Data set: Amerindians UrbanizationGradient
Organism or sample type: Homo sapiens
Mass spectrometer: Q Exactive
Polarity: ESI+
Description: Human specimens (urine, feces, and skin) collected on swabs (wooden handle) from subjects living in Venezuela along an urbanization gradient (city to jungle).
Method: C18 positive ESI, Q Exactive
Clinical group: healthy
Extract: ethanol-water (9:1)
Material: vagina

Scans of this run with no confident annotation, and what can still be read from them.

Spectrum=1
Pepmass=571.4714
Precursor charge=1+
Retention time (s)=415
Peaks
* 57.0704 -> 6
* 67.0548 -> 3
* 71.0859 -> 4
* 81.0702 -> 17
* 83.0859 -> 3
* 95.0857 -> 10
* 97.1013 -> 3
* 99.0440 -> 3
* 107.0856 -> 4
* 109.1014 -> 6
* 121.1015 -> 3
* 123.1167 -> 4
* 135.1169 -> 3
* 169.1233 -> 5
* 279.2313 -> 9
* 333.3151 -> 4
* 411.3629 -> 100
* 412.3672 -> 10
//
Ion formula probably C37H63O4+. This spectrum alone may not be enough to confirm it. Estimated probability 0.61.
Assigned peaks: 57.0704 C4H9+; 71.0859 C5H11+; 81.0702 C6H9+; 95.0857 C7H11+; 109.1014 C8H13+; 123.1167 C9H15+; 169.1233 C10H17O2+; 279.2313 C18H31O2+; 333.3151 C23H41O+; 411.3629 C29H47O+

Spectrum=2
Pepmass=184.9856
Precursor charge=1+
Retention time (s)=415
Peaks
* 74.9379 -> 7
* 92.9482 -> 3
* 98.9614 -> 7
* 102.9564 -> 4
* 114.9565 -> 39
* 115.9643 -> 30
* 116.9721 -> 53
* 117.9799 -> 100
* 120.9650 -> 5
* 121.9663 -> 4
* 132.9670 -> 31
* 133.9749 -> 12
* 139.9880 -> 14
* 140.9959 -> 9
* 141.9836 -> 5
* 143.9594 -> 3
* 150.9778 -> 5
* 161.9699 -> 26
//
Reads as inorganic or metal-containing ion. Estimated probability 0.80.

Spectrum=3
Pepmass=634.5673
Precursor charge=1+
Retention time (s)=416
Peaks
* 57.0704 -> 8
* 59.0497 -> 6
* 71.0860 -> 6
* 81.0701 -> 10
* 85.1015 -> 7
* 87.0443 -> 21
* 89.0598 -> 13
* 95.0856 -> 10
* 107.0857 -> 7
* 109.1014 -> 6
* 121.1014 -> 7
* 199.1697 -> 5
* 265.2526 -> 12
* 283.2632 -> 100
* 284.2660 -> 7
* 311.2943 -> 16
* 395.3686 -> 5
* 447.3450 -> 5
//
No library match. Tentative formulas, best first: C40H77NO2P+ 0.12. Small ions: 109.1014 C8H13+, 107.0857 C8H11+, 95.0856 C7H11+, 89.0598 C4H9O2+, 87.0443 C4H7O2+, 85.1015 C6H13+, 81.0701 C6H9+, 71.0860 C5H11+, 59.0497 C3H7O+, 57.0704 C4H9+.

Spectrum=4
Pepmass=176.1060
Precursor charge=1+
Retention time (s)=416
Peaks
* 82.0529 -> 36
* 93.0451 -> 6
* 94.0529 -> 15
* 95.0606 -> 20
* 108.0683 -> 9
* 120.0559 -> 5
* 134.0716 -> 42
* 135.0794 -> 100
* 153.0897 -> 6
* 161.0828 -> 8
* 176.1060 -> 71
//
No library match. No confident formula.

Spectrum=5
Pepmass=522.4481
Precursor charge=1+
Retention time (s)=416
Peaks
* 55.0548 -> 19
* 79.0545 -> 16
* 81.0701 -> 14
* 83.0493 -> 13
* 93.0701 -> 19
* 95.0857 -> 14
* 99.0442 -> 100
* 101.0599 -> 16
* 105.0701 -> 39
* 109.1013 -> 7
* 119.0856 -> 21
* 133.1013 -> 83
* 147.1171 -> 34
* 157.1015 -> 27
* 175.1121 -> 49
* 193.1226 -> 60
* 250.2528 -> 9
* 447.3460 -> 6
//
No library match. No confident formula. Small ions: 157.1015 C12H13+, 147.1171 C11H15+, 119.0856 C9H11+, 109.1013 C8H13+, 105.0701 C8H9+, 95.0857 C7H11+, 93.0701 C7H9+, 81.0701 C6H9+, 79.0545 C6H7+, 55.0548 C4H7+.

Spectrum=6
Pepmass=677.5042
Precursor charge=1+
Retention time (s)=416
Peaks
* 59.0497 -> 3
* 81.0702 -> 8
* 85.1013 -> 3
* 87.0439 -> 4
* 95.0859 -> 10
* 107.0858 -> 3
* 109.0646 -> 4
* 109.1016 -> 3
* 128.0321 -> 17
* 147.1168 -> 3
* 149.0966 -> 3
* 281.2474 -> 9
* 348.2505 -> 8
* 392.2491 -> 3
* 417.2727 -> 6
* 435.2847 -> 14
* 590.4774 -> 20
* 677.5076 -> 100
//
Tentatively CC(C)CCCCCCCCCCCC(=O)OC(CCCCCCCCCCCC(C)C)CC(=O)NCC(=O)NC(CO)C(=O)O or a related isomer (C37H70N2O7, [M+Na]+). Estimated probability 0.51.
Structure candidates for C37H70N2O7 [M+Na]+, most likely first: CC(C)CCCCCCCCCCCC(=O)OC(CCCCCCCCCCCC(C)C)CC(=O)NCC(=O)NC(CO)C(=O)O 34%; NAGlySer 15:0/17:0, CCCCCCCCCCCCCCC(=O)OC(CCCCCCCC)CCCCCCCC(=O)NCC(=O)NC(CO)C(=O)O 8%; CCCC(C)CCCCCCCCCC(CC(=O)NCC(=O)NC(CO)C(=O)O)OC(=O)CCCCCCCCCCCC(C)C 4%; not listed 54%
Assigned peaks: 59.0497 C3H7O+; 81.0702 C6H9+; 85.1013 C6H13+; 87.0439 C4H7O2+; 95.0859 C7H11+; 107.0858 C8H11+; 109.0646 C7H9O+; 109.1016 C8H13+; 128.0321 C3H7NNaO3+; 147.1168 C11H15+; 149.0966 C10H13O+; 281.2474 C18H33O2+; 348.2505 C19H35NNaO3+; 417.2727 C22H38N2NaO4+; 435.2847 C22H40N2NaO5+; 677.5076 precursor

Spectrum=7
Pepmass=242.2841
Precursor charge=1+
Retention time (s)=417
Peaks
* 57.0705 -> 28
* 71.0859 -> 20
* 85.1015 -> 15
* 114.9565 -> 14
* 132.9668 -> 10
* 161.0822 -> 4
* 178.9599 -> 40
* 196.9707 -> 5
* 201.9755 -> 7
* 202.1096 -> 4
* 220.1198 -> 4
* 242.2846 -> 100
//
Ion formula C16H36N+; adduct and structure open.

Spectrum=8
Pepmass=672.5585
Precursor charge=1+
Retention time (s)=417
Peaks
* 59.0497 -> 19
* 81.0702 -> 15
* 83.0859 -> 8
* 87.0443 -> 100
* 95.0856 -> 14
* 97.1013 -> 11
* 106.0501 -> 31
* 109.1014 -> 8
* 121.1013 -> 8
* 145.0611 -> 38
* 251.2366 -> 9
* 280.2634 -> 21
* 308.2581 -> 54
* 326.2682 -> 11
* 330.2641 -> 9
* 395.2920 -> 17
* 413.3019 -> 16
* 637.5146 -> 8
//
Ion formula C42H74NO5+; adduct and structure open. Likely class: Steroids and steroid derivatives. A better scan would help confirm this. Estimated probability 0.91.
Assigned peaks: 59.0497 C3H7O+; 81.0702 C6H9+; 83.0859 C6H11+; 87.0443 C4H7O2+; 95.0856 C7H11+; 97.1013 C7H13+; 109.1014 C8H13+; 251.2366 C17H31O+; 280.2634 C18H34NO+; 308.2581 C19H34NO2+; 326.2682 C19H36NO3+; 330.2641 C18H36NO4+

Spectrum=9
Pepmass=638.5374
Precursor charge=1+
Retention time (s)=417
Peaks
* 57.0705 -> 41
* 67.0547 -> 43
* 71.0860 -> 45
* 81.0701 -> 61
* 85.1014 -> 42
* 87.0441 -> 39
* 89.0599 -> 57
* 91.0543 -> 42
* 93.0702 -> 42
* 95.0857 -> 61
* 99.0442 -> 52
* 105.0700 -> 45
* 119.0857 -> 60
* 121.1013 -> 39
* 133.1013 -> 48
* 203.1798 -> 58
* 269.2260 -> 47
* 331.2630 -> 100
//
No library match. No confident formula. Small ions: 119.0857 C9H11+, 105.0700 C8H9+, 95.0857 C7H11+, 93.0702 C7H9+, 91.0543 C7H7+, 89.0599 C4H9O2+, 87.0441 C4H7O2+, 85.1014 C6H13+, 81.0701 C6H9+, 71.0860 C5H11+, 67.0547 C5H7+, 57.0705 C4H9+. Commonly read as 91.0543 (benzyl or tropylium), 89.0599 (polyethylene glycol unit), though other structures fit.

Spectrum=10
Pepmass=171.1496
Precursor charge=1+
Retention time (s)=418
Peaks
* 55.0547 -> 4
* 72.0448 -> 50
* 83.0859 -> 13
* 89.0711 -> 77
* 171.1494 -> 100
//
Ion C9H19N2O+, likely [M+H]+ of C9H18N2O; structure open. Estimated probability 0.90.
Structure candidates for C9H18N2O [M+H]+, most likely first: 3-Cyclohexyl-1,1-dimethylurea, CN(C)C(=O)NC1CCCCC1 28%; not listed 72%
Assigned peaks: 55.0547 C4H7+; 72.0448 C3H6NO+ loss of C6H13N; 83.0859 C6H11+ loss of C3H8N2O; 89.0711 C3H9N2O+ loss of C6H10; 171.1494 precursor

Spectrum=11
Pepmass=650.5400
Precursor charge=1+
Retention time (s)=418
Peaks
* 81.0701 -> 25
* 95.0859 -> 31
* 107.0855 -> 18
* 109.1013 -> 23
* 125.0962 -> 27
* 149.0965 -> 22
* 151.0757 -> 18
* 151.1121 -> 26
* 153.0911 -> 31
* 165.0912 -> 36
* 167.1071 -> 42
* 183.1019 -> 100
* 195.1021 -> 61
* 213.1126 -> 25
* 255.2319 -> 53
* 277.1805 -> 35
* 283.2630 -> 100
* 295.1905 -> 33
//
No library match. No confident formula. Small ions: 151.1121 C10H15O+, 149.0965 C10H13O+, 109.1013 C8H13+, 107.0855 C8H11+, 95.0859 C7H11+, 81.0701 C6H9+.

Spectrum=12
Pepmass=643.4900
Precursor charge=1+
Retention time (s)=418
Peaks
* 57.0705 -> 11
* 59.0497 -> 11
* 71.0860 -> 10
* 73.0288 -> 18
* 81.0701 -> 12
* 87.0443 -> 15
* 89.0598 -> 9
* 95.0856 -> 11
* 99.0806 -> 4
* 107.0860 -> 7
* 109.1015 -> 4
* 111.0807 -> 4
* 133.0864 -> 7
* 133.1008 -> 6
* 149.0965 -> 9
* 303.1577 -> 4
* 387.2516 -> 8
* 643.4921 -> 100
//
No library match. Tentative formulas, best first: C35H67N2O8+ 0.15. Small ions: 149.0965 C10H13O+, 109.1015 C8H13+, 107.0860 C8H11+, 95.0856 C7H11+, 89.0598 C4H9O2+, 87.0443 C4H7O2+, 81.0701 C6H9+, 73.0288 C3H5O2+, 71.0860 C5H11+, 59.0497 C3H7O+, 57.0705 C4H9+. Commonly read as 89.0598 (polyethylene glycol unit), though other structures fit.

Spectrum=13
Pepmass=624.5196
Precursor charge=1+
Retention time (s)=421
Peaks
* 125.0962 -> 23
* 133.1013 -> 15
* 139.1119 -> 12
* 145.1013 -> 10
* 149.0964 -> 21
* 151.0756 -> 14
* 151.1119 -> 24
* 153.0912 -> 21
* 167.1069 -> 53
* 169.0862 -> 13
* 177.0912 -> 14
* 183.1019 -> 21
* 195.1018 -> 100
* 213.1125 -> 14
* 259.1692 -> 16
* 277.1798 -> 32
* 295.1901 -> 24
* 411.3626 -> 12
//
Ion formula probably C37H70NO6+. Estimated probability 0.52.
Assigned peaks: 125.0962 C8H13O+; 139.1119 C9H15O+; 145.1013 C11H13+; 149.0964 C10H13O+; 151.0756 C9H11O2+; 151.1119 C10H15O+; 153.0912 C9H13O2+; 167.1069 C10H15O2+; 169.0862 C9H13O3+; 177.0912 C11H13O2+; 183.1019 C10H15O3+; 195.1018 C11H15O3+; 213.1125 C11H17O4+; 259.1692 C17H23O2+; 277.1798 C17H25O3+; 295.1901 C17H27O4+

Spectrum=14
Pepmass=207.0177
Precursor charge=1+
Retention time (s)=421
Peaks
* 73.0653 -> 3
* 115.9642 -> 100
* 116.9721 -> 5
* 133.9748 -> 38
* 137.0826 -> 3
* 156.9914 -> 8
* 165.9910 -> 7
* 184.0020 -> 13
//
Reads as inorganic or metal-containing ion. A better scan would help confirm this. Estimated probability 0.78.

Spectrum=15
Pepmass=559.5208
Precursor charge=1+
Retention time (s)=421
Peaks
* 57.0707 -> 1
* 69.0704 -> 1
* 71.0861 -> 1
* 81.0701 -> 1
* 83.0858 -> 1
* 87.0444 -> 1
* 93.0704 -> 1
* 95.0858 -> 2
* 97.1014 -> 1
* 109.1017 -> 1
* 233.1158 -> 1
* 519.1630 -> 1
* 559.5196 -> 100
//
Ion C34H68N2NaO2+, likely [M+Na]+ of C34H68N2O2; structure open. Another ion of the same compound would help confirm this. Estimated probability 0.77.
Assigned peaks: 57.0707 C4H9+; 69.0704 C5H9+; 71.0861 C5H11+; 81.0701 C6H9+; 83.0858 C6H11+; 87.0444 C4H7O2+; 93.0704 C7H9+; 95.0858 C7H11+; 97.1014 C7H13+; 109.1017 C8H13+; 559.5196 precursor

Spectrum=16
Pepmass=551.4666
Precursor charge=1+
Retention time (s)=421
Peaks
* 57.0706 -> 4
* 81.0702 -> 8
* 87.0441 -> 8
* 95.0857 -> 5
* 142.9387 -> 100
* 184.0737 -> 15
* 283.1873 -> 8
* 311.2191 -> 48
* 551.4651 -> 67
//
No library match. No confident formula. Small ions: 95.0857 C7H11+, 87.0441 C4H7O2+, 81.0702 C6H9+.

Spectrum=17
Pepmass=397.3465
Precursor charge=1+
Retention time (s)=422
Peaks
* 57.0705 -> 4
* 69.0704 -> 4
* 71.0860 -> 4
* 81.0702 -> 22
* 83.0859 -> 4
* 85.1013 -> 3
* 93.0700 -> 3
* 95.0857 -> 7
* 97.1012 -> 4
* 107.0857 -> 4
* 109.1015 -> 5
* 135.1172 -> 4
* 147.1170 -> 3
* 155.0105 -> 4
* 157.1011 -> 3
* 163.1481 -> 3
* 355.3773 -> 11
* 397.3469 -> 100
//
Ion C28H45O+, likely [M+H]+ of C28H44O; structure open. Estimated probability 0.75.
Structure candidates for C28H44O [M+H]+, most likely first: campesta-3,5-dien-7-one, CC(C)C(C)CCC(C)C1CCC2C3C(=O)C=C4C=CCCC4(C)C3CCC12C 10%; not listed 90%
Assigned peaks: 57.0705 C4H9+; 69.0704 C5H9+; 71.0860 C5H11+; 81.0702 C6H9+; 83.0859 C6H11+; 85.1013 C6H13+; 93.0700 C7H9+; 95.0857 C7H11+; 97.1012 C7H13+; 107.0857 C8H11+; 109.1015 C8H13+; 135.1172 C10H15+; 147.1170 C11H15+; 157.1011 C12H13+; 163.1481 C12H19+; 397.3469 precursor

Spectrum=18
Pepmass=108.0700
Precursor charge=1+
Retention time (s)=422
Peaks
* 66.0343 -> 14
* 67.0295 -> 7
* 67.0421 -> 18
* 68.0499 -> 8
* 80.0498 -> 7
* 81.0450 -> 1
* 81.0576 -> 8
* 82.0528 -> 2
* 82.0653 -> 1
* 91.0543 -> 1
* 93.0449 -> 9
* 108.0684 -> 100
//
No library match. No confident formula. Small ions: 93.0449 C5H5N2+, 81.0450 C4H5N2+, 80.0498 C5H6N+, 68.0499 C4H6N+, 67.0295 C3H3N2+, 66.0343 C4H4N+.

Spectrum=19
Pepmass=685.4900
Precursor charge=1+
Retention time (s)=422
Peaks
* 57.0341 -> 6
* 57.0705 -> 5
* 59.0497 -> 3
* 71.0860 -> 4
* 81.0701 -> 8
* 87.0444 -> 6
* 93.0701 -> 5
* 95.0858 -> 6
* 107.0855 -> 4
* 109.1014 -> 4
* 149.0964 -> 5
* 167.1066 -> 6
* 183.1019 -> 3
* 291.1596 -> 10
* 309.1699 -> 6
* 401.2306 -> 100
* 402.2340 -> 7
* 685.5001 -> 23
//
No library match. No confident formula. Small ions: 95.0858 C7H11+, 87.0444 C4H7O2+, 81.0701 C6H9+, 57.0341 C3H5O+.

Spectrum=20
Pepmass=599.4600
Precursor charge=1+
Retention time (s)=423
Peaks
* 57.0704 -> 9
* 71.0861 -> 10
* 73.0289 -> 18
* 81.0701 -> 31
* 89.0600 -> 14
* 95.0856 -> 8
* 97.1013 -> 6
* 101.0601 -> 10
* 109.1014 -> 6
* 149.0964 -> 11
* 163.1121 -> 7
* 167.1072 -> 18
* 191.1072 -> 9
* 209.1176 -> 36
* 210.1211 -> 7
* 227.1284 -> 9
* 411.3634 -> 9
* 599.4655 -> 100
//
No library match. No confident formula. Small ions: 109.1014 C8H13+, 101.0601 C5H9O2+, 97.1013 C7H13+, 95.0856 C7H11+, 89.0600 C4H9O2+, 81.0701 C6H9+, 73.0289 C3H5O2+, 71.0861 C5H11+, 57.0704 C4H9+. Commonly read as 89.0600 (polyethylene glycol unit), though other structures fit.

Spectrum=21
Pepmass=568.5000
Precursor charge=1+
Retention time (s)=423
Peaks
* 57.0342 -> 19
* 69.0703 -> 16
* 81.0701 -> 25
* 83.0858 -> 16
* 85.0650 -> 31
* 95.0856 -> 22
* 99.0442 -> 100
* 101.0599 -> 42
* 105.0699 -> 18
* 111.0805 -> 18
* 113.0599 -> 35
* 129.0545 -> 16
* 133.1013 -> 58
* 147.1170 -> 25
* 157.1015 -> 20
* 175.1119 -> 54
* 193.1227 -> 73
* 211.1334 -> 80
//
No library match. No confident formula. Small ions: 157.1015 C12H13+, 147.1170 C11H15+, 105.0699 C8H9+, 95.0856 C7H11+, 83.0858 C6H11+, 81.0701 C6H9+, 69.0703 C5H9+, 57.0342 C3H5O+.

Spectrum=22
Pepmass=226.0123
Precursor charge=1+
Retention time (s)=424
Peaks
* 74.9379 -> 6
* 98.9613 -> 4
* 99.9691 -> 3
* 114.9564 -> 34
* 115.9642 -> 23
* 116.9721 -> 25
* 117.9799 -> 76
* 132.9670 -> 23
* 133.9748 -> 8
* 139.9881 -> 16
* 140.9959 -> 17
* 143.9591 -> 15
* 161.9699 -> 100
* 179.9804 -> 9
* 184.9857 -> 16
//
Reads as inorganic or metal-containing ion. Estimated probability 0.80.

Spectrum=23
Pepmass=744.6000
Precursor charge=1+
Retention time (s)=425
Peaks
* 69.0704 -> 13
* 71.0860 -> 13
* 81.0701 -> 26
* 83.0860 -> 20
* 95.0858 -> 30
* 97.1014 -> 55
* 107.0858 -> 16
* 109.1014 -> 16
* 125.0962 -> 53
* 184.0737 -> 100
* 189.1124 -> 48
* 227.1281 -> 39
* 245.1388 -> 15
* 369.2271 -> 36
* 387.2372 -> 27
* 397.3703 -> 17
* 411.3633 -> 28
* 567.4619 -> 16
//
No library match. Tentative formulas, best first: C41H83N3O6P+ 0.13. Small ions: 109.1014 C8H13+, 107.0858 C8H11+, 97.1014 C7H13+, 95.0858 C7H11+, 83.0860 C6H11+, 81.0701 C6H9+, 71.0860 C5H11+, 69.0704 C5H9+.

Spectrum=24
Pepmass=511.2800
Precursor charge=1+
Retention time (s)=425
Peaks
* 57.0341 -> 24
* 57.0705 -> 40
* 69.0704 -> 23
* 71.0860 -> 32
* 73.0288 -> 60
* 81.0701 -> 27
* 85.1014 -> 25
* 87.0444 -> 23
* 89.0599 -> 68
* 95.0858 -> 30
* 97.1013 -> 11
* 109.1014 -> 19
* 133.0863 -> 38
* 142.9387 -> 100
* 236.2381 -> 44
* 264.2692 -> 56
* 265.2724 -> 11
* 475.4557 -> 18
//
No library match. No confident formula. Small ions: 109.1014 C8H13+, 97.1013 C7H13+, 95.0858 C7H11+, 89.0599 C4H9O2+, 87.0444 C4H7O2+, 85.1014 C6H13+, 81.0701 C6H9+, 73.0288 C3H5O2+, 71.0860 C5H11+, 69.0704 C5H9+, 57.0705 C4H9+, 57.0341 C3H5O+. Commonly read as 89.0599 (polyethylene glycol unit), though other structures fit.

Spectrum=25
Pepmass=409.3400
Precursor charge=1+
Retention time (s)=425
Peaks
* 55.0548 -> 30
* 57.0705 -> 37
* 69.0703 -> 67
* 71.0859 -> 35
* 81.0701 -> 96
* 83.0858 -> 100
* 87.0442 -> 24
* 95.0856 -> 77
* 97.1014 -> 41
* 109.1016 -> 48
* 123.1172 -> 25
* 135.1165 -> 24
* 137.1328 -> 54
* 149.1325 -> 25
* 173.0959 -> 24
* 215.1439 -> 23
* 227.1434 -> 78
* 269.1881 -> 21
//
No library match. Tentative formulas, best first: C24H45N2O3+ 0.19. Small ions: 149.1325 C11H17+, 137.1328 C10H17+, 135.1165 C10H15+, 123.1172 C9H15+, 109.1016 C8H13+, 97.1014 C7H13+, 95.0856 C7H11+, 87.0442 C4H7O2+, 83.0858 C6H11+, 81.0701 C6H9+, 71.0859 C5H11+, 69.0703 C5H9+, 57.0705 C4H9+, 55.0548 C4H7+.
